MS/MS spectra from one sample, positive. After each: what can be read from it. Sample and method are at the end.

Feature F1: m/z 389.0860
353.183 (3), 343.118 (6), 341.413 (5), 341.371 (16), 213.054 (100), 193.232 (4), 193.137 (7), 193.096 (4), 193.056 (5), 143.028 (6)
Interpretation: Ion formula probably C19H17O9+. Retention time: 6.8 min.
Assigned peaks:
m/z 213.054 C13H9O3+ (loss of C6H8O6)

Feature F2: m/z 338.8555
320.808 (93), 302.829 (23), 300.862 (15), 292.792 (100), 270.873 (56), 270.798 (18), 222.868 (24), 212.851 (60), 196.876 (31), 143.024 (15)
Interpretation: Reads as inorganic or metal-containing ion. Retention time: 0.9 min.

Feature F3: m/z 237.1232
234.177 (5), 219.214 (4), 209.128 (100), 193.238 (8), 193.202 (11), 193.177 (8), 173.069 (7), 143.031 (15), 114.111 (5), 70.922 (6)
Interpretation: Ion formula probably C12H17N2O3+. Retention time: 4.1 min.
Assigned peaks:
m/z 209.128 C11H17N2O2+ (loss of CO)

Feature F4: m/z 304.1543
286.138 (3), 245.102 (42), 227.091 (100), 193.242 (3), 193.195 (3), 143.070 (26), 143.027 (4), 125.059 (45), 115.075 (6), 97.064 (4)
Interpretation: Ion formula probably C17H22NO4+. Much of the strong signal is not assigned to this ion. Retention time: 3.8 min.

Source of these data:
Source: Homo sapiens
Instrument: LTQ Orbitrap
Treatment: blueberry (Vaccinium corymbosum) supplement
Time: 360 min
Method: positive ionization, DDA, LTQ Orbitrap
Material: urine
Data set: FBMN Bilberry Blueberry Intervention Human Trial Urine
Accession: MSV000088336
